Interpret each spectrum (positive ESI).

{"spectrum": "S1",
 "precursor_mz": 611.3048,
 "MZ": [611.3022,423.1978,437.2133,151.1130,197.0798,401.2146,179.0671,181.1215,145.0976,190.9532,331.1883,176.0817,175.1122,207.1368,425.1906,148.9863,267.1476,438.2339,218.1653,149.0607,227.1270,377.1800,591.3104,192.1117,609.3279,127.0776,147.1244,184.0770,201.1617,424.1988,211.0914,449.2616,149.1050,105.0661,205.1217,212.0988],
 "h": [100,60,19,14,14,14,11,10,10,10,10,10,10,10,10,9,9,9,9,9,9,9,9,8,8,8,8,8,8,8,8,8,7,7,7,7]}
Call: Best ion formula, uncertain: C29H48NaO12+. Observed at 307 s.
Peak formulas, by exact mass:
  149.0607 C9H9O2+
  175.1122 C12H15O+
  179.0671 C8H12NaO3+
  181.1215 C11H17O2+
  197.0798 C10H13O4+
  205.1217 C13H17O2+
  227.1270 C12H19O4+
  331.1883 C18H28NaO4+
  423.1978 C20H32NaO8+
  437.2133 C21H34NaO8+
  611.3022 C29H48NaO12+ (precursor)

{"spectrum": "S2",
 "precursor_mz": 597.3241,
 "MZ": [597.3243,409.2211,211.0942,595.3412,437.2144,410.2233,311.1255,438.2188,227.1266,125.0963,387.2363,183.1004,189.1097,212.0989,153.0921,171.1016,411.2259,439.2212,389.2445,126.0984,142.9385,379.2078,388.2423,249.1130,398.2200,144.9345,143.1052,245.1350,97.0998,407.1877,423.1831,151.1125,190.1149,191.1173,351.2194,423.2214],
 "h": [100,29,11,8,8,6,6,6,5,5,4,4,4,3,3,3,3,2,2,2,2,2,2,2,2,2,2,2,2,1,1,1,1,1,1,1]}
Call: Best ion formula, uncertain: C29H50NaO11+. Observed at 308 s.
Peak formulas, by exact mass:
  125.0963 C8H13O+
  151.1125 C10H15O+
  153.0921 C9H13O2+
  171.1016 C9H15O3+
  183.1004 C8H16NaO3+
  211.0942 C9H16NaO4+
  245.1350 C10H22NaO5+
  249.1130 C14H17O4+
  379.2078 C19H32NaO6+
  407.1877 C16H32NaO10+
  423.1831 C16H32NaO11+
  437.2144 C21H34NaO8+
  597.3243 C29H50NaO11+ (precursor)

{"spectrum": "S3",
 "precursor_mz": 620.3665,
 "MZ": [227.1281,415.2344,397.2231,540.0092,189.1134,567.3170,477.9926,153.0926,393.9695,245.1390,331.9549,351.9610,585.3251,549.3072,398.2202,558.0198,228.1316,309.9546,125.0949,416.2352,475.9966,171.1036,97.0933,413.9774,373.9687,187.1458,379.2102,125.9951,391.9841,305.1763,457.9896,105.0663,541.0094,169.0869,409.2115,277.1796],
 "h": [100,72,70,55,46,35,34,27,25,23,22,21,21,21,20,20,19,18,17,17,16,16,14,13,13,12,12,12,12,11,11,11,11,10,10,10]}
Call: Best ion formula, uncertain: C30H54NO12+. Observed at 316 s.
Peak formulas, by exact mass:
  169.0869 C9H13O3+
  171.1036 C12H13N+•
  189.1134 C9H17O4+
  227.1281 C12H19O4+
  245.1390 C12H21O5+
  277.1796 C17H25O3+
  305.1763 C18H25O4+
  397.2231 C21H33O7+
  415.2344 C21H35O8+
  549.3072 C30H45O9+ (H9NO3 lost)
  567.3170 C30H47O10+ (2 H2O + NH3 lost)
  585.3251 C30H49O11+ (H2O + NH3 lost)

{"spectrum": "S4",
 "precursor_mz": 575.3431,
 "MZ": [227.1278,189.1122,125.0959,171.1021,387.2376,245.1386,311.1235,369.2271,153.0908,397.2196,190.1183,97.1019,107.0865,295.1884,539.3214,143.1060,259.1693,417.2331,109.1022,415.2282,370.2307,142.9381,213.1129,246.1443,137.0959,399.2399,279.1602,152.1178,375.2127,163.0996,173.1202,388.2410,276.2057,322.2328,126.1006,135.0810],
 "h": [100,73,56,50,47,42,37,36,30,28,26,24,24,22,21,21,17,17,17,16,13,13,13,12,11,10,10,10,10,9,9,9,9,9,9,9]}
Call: Best ion formula, uncertain: C29H51O11+. Observed at 310 s.
Peak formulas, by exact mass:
  97.1019 C7H13+
  107.0865 C8H11+
  109.1022 C8H13+
  125.0959 C8H13O+
  135.0810 C9H11O+
  137.0959 C9H13O+
  143.1060 C8H15O2+
  153.0908 C9H13O2+
  171.1021 C9H15O3+
  189.1122 C9H17O4+
  213.1129 C11H17O4+
  227.1278 C12H19O4+
  245.1386 C12H21O5+
  259.1693 C17H23O2+
  279.1602 C16H23O4+
  369.2271 C20H33O6+
  387.2376 C20H35O7+
  397.2196 C21H33O7+
  399.2399 C21H35O7+
  417.2331 C17H37O11+
  539.3214 C29H47O9+ (2 H2O lost)

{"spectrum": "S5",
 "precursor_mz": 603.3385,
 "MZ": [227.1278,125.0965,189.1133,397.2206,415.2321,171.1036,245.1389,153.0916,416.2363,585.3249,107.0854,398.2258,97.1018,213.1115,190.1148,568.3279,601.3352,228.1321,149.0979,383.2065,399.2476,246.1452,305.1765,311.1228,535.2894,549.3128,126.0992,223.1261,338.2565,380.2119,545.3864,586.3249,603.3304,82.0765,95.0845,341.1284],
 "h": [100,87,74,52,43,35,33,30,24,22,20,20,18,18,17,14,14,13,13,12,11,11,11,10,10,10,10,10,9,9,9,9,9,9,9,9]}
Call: Best ion formula, uncertain: C30H51O12+. Observed at 315 s.
Peak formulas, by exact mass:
  95.0845 C7H11+
  97.1018 C7H13+
  107.0854 C8H11+
  125.0965 C8H13O+
  153.0916 C9H13O2+
  189.1133 C9H17O4+
  213.1115 C11H17O4+
  227.1278 C12H19O4+
  245.1389 C12H21O5+
  305.1765 C18H25O4+
  383.2065 C20H31O7+
  397.2206 C21H33O7+
  415.2321 C21H35O8+
  535.2894 C29H43O9+ (CH8O3 lost)
  568.3279 C30H48O10+•
  585.3249 C30H49O11+ (H2O lost)

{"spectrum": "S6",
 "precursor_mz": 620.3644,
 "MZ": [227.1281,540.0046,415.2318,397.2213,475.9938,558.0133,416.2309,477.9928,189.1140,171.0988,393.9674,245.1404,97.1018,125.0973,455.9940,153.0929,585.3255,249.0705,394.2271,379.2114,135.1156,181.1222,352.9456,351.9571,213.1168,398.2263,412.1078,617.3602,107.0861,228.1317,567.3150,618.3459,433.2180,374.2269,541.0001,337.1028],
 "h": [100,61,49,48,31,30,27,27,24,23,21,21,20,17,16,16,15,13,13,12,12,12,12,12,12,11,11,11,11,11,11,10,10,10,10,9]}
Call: The ion is C30H54NO12+. Observed at 319 s.

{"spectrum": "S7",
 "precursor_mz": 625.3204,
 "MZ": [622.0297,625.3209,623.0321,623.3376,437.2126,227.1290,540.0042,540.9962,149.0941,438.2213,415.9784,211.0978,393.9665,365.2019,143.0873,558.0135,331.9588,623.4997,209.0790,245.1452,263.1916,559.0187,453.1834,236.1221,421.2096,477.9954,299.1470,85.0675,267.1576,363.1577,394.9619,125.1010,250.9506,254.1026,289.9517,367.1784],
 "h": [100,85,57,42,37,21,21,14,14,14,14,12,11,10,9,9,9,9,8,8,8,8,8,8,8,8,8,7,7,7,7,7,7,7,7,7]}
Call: Best ion formula, uncertain: C30H50NaO12+. A better scan would help confirm this. Much of the strong signal is not assigned to this ion. Observed at 330 s.

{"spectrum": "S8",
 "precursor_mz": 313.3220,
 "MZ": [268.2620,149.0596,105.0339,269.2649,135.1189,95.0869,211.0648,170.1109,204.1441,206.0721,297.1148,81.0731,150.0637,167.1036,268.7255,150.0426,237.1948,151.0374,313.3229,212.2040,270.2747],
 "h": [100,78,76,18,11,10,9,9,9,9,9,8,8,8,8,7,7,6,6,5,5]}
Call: [M+H]+ of C19H40N2O; a weak lead is N-[3-(dimethylamino)propyl]tetradecanamide, CCCCCCCCCCCCCC(=O)NCCCN(C)C or something close to it. Observed at 323 s.

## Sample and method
Sample origin: Homo sapiens
MS platform: maXis
Sample metadata: time: lab visit; clinical group: transplant recipients, chronic illness; method: reverse phase C18, ESI positive, maXis Impact HD; material: hand skin swab; extract: methanol 100%; treatment: immunosuppressant therapy after organ transplant; side: Right
Dataset: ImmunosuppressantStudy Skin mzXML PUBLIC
